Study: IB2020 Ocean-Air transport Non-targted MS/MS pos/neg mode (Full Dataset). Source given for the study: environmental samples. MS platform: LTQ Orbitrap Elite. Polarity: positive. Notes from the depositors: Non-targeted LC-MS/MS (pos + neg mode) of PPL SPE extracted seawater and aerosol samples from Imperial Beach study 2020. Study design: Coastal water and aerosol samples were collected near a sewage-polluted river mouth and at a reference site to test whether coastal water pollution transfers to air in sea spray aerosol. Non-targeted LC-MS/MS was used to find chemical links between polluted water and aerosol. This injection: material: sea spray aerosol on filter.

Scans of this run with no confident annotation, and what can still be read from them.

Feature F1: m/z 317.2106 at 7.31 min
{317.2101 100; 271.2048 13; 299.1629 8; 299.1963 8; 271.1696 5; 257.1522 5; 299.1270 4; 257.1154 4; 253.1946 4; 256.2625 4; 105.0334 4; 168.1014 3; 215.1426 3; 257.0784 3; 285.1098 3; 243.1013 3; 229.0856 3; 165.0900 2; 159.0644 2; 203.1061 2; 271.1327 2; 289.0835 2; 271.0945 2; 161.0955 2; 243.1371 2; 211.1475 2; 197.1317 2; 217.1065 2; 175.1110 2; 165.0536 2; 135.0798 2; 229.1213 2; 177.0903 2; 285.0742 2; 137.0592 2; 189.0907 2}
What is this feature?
C20H29O3+; most likely C20H28O3 as [M+H]+. No structure assigned. (p = 0.75).
Peak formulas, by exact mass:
317.2101 = C20H29O3+ (precursor)
271.2048 = C19H27O+ (CH2O2 lost)
257.1522 = C17H21O2+ (C3H8O lost)
253.1946 = C19H25+ (CH2O2 + H2O lost)
243.1371 = C16H19O2+ (C4H10O lost)
229.1213 = C15H17O2+ (C5H12O lost)
215.1426 = C15H19O+
211.1475 = C16H19+
203.1061 = C13H15O2+
197.1317 = C15H17+
189.0907 = C12H13O2+
177.0903 = C11H13O2+
175.1110 = C12H15O+
165.0900 = C10H13O2+
165.0536 = C9H9O3+
161.0955 = C11H13O+
137.0592 = C8H9O2+
135.0798 = C9H11O+
105.0334 = C7H5O+

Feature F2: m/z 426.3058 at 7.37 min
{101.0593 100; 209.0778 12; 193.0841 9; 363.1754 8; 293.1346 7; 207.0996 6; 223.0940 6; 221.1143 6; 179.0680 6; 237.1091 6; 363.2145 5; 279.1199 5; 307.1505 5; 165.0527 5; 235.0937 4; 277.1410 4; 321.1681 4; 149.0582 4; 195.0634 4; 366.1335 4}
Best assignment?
C20H44NO8+; most likely C20H40O8 as [M+NH4]+. No structure assigned. A better scan would help confirm this. (p = 0.84).
Peak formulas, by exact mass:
149.0582 = C9H9O2+
101.0593 = C5H9O2+
Chance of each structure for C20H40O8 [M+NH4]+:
CC(=O)OCC(C)OCC(C)OCC(C)OCC(C)OCC(C)OCC(C)O (in silico) 9%
CC(=O)OC(C)COC(C)COC(C)COC(C)COC(C)COC(C)CO (in silico) 3%
none of these 88%

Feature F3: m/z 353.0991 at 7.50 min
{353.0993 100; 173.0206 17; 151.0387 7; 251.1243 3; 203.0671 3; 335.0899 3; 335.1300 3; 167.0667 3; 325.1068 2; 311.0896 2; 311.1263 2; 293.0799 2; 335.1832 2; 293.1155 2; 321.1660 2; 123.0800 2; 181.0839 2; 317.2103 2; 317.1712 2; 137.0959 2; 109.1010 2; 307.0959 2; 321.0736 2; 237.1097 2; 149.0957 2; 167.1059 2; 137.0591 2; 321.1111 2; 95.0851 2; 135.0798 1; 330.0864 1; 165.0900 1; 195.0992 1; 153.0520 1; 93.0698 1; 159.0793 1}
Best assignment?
Best ion formula, uncertain: C18H18NaO6+. (p = 0.59).
Peak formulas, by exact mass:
353.0993 = C18H18NaO6+ (precursor)
311.0896 = C18H15O5+ (H3NaO lost)
293.0799 = C18H13O4+ (H5NaO2 lost)
203.0671 = C10H12NaO3+
173.0206 = C8H6NaO3+
167.1059 = C10H15O2+
167.0667 = C7H12NaO3+
165.0900 = C10H13O2+
159.0793 = C11H11O+
153.0520 = C6H10NaO3+
151.0387 = C8H7O3+
149.0957 = C10H13O+
137.0959 = C9H13O+
137.0591 = C8H9O2+
135.0798 = C9H11O+
123.0800 = C8H11O+
109.1010 = C8H13+
95.0851 = C7H11+
93.0698 = C7H9+

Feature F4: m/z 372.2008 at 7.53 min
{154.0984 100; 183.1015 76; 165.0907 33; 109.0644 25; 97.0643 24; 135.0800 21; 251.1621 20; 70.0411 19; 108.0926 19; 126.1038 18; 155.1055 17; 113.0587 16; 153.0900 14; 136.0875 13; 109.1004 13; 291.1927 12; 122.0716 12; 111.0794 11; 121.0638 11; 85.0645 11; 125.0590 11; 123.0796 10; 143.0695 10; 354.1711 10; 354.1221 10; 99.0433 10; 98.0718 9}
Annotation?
Tentative formulas, best first: C18H30NO7+, score 0.69. Assuming C18H30NO7+: fragment formulas: 183.1015 C10H15O3+, 165.0907 C10H13O2+, 155.1055 C9H15O2+, 153.0900 C9H13O2+, 143.0695 C7H11O3+, 135.0800 C9H11O+, 125.0590 C7H9O2+, 123.0796 C8H11O+, 121.0638 C8H9O+, 113.0587 C6H9O2+, 111.0794 C7H11O+, 109.1004 C8H13+, 109.0644 C7H9O+, 99.0433 C5H7O2+, 97.0643 C6H9O+, 85.0645 C5H9O+. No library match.

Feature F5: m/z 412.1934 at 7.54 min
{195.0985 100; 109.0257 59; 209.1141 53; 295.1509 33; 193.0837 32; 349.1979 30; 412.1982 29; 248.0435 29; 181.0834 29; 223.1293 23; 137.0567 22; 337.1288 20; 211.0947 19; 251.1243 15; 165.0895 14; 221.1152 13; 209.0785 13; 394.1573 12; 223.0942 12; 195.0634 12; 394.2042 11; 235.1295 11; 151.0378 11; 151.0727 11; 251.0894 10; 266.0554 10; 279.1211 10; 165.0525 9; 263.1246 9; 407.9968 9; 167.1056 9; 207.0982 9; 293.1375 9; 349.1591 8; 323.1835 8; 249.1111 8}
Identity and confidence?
Precursor loses C8H13NO5 to 209.1141. No formula scored well. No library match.

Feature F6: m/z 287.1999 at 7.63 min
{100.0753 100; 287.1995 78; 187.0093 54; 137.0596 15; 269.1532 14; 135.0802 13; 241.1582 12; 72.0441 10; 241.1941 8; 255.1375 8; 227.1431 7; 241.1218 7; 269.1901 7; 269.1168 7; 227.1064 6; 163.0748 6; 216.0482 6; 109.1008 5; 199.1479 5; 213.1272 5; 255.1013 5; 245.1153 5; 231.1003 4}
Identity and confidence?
Composition C19H27O2+; not identified further. A better scan would help confirm this.

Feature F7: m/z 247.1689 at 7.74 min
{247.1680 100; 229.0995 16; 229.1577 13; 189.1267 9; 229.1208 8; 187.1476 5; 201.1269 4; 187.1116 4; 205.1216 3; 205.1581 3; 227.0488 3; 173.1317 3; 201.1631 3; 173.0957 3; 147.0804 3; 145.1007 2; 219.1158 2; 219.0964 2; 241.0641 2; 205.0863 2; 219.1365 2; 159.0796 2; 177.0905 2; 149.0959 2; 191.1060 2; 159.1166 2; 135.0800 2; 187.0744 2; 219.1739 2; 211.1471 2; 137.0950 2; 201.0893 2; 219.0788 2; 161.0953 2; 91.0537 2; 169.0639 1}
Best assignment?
Composition C16H23O2+; not identified further. (p = 0.99).
Peak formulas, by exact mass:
247.1680 = C16H23O2+ (precursor)
229.1577 = C16H21O+ (H2O lost)
219.1739 = C15H23O+ (CO lost)
219.1365 = C14H19O2+ (C2H4 lost)
211.1471 = C16H19+ (2 H2O lost)
205.1581 = C14H21O+ (C2H2O lost)
205.1216 = C13H17O2+ (C3H6 lost)
201.1631 = C15H21+ (CH2O2 lost)
201.1269 = C14H17O+ (C2H6O lost)
191.1060 = C12H15O2+ (C4H8 lost)
189.1267 = C13H17O+ (C3H6O lost)
187.1476 = C14H19+ (C2H4O2 lost)
187.1116 = C13H15O+ (C3H8O lost)
177.0905 = C11H13O2+ (C5H10 lost)
173.1317 = C13H17+ (C3H6O2 lost)
173.0957 = C12H13O+ (C4H10O lost)
161.0953 = C11H13O+ (C5H10O lost)
159.1166 = C12H15+ (C4H8O2 lost)
159.0796 = C11H11O+ (C5H12O lost)
149.0959 = C10H13O+ (C6H10O lost)
147.0804 = C10H11O+
145.1007 = C11H13+
137.0950 = C9H13O+
135.0800 = C9H11O+
91.0537 = C7H7+

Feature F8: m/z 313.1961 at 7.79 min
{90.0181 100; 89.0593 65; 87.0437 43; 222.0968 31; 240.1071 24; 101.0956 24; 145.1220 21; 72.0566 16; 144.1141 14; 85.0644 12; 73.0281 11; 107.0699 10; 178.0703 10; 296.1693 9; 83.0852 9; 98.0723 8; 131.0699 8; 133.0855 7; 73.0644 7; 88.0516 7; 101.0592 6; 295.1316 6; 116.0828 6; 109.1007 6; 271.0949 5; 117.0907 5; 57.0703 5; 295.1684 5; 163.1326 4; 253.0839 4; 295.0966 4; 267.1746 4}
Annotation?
C12H29N2O7+; most likely C12H25NO7 as [M+NH4]+. No structure assigned. (p = 0.87).
Peak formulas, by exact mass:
296.1693 = C12H26NO7+ (NH3 lost)
240.1071 = C8H18NO7+ (C4H11N lost)
163.1326 = C8H19O3+
145.1220 = C8H17O2+
133.0855 = C6H13O3+
131.0699 = C6H11O3+
117.0907 = C6H13O2+
109.1007 = C8H13+
107.0699 = C4H11O3+
101.0956 = C6H13O+
101.0592 = C5H9O2+
90.0181 = C2H4NO3+
89.0593 = C4H9O2+
87.0437 = C4H7O2+
85.0644 = C5H9O+
83.0852 = C6H11+
73.0644 = C4H9O+
73.0281 = C3H5O2+
57.0703 = C4H9+
Chance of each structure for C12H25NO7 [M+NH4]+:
CCCCOCCOCCOCCOCCO[N+](=O)[O-] (in silico) 22%
none of these 78%

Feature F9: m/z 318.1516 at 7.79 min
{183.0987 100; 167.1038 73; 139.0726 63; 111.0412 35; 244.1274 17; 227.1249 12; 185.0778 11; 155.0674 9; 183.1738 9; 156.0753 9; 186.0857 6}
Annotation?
C12H25NNaO7+; most likely C12H25NO7 as [M+Na]+. No structure assigned. Another ion of the same compound would help confirm this. (p = 0.81).
Peak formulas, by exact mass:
227.1249 = C10H20NaO4+ (C2H5NO3 lost)
185.0778 = C7H14NaO4+
183.0987 = C8H16NaO3+
167.1038 = C8H16NaO2+
155.0674 = C6H12NaO3+
139.0726 = C6H12NaO2+
111.0412 = C4H8NaO2+

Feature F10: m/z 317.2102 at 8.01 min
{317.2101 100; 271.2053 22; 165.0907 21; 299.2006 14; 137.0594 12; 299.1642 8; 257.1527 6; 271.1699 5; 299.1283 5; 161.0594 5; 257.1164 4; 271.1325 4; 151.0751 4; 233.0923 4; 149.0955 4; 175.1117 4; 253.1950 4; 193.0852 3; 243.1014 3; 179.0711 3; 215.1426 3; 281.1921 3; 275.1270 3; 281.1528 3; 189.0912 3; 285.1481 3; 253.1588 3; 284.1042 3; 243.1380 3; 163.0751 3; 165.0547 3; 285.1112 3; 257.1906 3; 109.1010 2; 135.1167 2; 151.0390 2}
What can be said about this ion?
C20H29O3+; most likely C20H28O3 as [M+H]+. No structure assigned. (p = 0.79).
Peak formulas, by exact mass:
317.2101 = C20H29O3+ (precursor)
271.2053 = C19H27O+ (CH2O2 lost)
257.1527 = C17H21O2+ (C3H8O lost)
253.1950 = C19H25+ (CH2O2 + H2O lost)
253.1588 = C18H21O+ (C2H8O2 lost)
243.1380 = C16H19O2+ (C4H10O lost)
215.1426 = C15H19O+
193.0852 = C11H13O3+
189.0912 = C12H13O2+
175.1117 = C12H15O+
165.0907 = C10H13O2+
165.0547 = C9H9O3+
163.0751 = C10H11O2+
161.0594 = C10H9O2+
151.0751 = C9H11O2+
151.0390 = C8H7O3+
149.0955 = C10H13O+
137.0594 = C8H9O2+
135.1167 = C10H15+
109.1010 = C8H13+

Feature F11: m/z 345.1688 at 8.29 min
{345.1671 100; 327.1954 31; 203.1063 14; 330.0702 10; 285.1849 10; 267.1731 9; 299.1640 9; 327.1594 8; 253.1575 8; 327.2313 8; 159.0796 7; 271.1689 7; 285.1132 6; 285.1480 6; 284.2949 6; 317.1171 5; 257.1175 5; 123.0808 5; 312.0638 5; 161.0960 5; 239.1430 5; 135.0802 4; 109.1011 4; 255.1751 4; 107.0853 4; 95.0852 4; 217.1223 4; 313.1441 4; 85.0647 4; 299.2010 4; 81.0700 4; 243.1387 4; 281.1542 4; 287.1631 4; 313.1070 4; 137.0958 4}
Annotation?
Composition C20H25O5+; not identified further. (p = 0.98).
Peak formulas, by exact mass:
345.1671 = C20H25O5+ (precursor)
299.1640 = C19H23O3+ (CH2O2 lost)
287.1631 = C18H23O3+ (C2H2O2 lost)
285.1480 = C18H21O3+ (C2H4O2 lost)
271.1689 = C18H23O2+ (C2H2O3 lost)
267.1731 = C19H23O+ (CH2O4 lost)
253.1575 = C18H21O+ (C2H4O4 lost)
239.1430 = C17H19O+
217.1223 = C14H17O2+
203.1063 = C13H15O2+
161.0960 = C11H13O+
159.0796 = C11H11O+
137.0958 = C9H13O+
135.0802 = C9H11O+
123.0808 = C8H11O+
109.1011 = C8H13+
107.0853 = C8H11+
95.0852 = C7H11+
85.0647 = C5H9O+
81.0700 = C6H9+

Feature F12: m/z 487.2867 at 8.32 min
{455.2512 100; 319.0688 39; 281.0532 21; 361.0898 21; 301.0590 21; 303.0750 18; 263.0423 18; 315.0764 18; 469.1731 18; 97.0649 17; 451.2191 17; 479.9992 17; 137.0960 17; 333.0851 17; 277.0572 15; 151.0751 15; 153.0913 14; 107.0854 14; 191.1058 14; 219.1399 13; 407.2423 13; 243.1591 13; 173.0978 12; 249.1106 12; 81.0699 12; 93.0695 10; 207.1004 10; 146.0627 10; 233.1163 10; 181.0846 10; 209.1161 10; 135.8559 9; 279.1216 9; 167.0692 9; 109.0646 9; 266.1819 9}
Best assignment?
Small ions: 151.0751 C9H11O2+, 137.0960 C9H13O+, 109.0646 C7H9O+, 107.0854 C8H11+, 97.0649 C6H9O+, 93.0695 C7H9+, 81.0699 C6H9+. No formula scored well. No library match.

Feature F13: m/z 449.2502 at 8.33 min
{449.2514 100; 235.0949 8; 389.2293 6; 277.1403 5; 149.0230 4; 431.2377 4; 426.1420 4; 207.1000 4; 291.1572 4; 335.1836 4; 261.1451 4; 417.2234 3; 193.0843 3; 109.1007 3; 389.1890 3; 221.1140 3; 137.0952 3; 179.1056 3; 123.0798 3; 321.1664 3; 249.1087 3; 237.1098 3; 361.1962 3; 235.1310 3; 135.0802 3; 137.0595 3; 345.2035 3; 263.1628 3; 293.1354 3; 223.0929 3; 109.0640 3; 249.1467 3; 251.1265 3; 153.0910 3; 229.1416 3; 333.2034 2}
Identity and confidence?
Best ion formula, uncertain: C23H38NaO7+. (p = 0.61).
Peak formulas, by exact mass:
449.2514 = C23H38NaO7+ (precursor)
431.2377 = C23H36NaO6+ (H2O lost)
417.2234 = C22H34NaO6+ (CH4O lost)
389.2293 = C21H34NaO5+ (C2H4O2 lost)
345.2035 = C19H30NaO4+
335.1836 = C19H27O5+
333.2034 = C18H30NaO4+
321.1664 = C16H26NaO5+
293.1354 = C14H22NaO5+
291.1572 = C17H23O4+
277.1403 = C14H22NaO4+
263.1628 = C16H23O3+
261.1451 = C14H22NaO3+
251.1265 = C14H19O4+
249.1087 = C12H18NaO4+
237.1098 = C11H18NaO4+
235.0949 = C13H15O4+
223.0929 = C10H16NaO4+
221.1140 = C11H18NaO3+
207.1000 = C12H15O3+
193.0843 = C11H13O3+
179.1056 = C11H15O2+
153.0910 = C9H13O2+
149.0230 = C8H5O3+
137.0952 = C9H13O+
137.0595 = C8H9O2+
135.0802 = C9H11O+
123.0798 = C8H11O+
109.1007 = C8H13+
109.0640 = C7H9O+

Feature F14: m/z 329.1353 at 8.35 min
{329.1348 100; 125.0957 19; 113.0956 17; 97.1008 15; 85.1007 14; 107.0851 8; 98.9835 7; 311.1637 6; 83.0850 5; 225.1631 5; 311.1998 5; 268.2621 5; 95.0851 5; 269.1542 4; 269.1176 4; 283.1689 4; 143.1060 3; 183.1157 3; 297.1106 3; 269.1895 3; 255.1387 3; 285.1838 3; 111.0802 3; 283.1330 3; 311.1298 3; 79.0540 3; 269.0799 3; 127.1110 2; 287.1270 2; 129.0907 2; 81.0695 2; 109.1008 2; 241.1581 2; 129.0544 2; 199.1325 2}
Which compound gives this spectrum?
Small ions: 143.1060 C8H15O2+, 129.0907 C7H13O2+, 129.0544 C6H9O3+, 127.1110 C8H15O+, 125.0957 C8H13O+, 113.0956 C7H13O+, 111.0802 C7H11O+, 109.1008 C8H13+, 107.0851 C8H11+, 97.1008 C7H13+, 95.0851 C7H11+, 85.1007 C6H13+, 83.0850 C6H11+, 81.0695 C6H9+, 79.0540 C6H7+. Tentative formulas, best first: C12H26O8P+, score 0.36. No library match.

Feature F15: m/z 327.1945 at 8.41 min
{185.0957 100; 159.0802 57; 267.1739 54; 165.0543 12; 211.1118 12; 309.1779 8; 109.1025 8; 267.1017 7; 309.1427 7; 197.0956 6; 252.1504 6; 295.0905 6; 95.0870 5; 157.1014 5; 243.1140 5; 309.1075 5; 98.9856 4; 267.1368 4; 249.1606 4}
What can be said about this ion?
Precursor loses C2H4O2 to 267.1739. Tentative formulas, best first: C21H27O3+, score 0.91. Assuming C21H27O3+: assigned ions: 267.1739 C19H23O+, 267.1368 C18H19O2+, 211.1118 C15H15O+, 197.0956 C14H13O+, 185.0957 C13H13O+, 165.0543 C9H9O3+, 159.0802 C11H11O+, 157.1014 C12H13+. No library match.

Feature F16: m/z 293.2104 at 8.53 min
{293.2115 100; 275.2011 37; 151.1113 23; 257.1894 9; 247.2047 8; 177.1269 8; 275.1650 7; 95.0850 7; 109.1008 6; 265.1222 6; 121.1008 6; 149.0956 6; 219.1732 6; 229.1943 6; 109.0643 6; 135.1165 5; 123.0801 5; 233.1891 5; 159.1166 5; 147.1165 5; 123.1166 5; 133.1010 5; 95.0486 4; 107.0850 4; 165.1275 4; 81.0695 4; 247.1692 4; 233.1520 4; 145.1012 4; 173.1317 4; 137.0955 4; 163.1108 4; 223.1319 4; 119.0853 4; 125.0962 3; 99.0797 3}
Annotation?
Composition C18H29O3+; not identified further. (p = 1.00).
Peak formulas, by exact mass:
293.2115 = C18H29O3+ (precursor)
257.1894 = C18H25O+ (2 H2O lost)
247.2047 = C17H27O+ (CH2O2 lost)
247.1692 = C16H23O2+ (C2H6O lost)
233.1891 = C16H25O+ (C2H4O2 lost)
233.1520 = C15H21O2+ (C3H8O lost)
229.1943 = C17H25+ (CH2O2 + H2O lost)
223.1319 = C13H19O3+ (C5H10 lost)
219.1732 = C15H23O+ (C3H6O2 lost)
177.1269 = C12H17O+
173.1317 = C13H17+
165.1275 = C11H17O+
163.1108 = C11H15O+
159.1166 = C12H15+
151.1113 = C10H15O+
149.0956 = C10H13O+
147.1165 = C11H15+
145.1012 = C11H13+
137.0955 = C9H13O+
135.1165 = C10H15+
133.1010 = C10H13+
125.0962 = C8H13O+
123.1166 = C9H15+
123.0801 = C8H11O+
121.1008 = C9H13+
119.0853 = C9H11+
109.1008 = C8H13+
109.0643 = C7H9O+
107.0850 = C8H11+
99.0797 = C6H11O+
95.0850 = C7H11+
95.0486 = C6H7O+
81.0695 = C6H9+
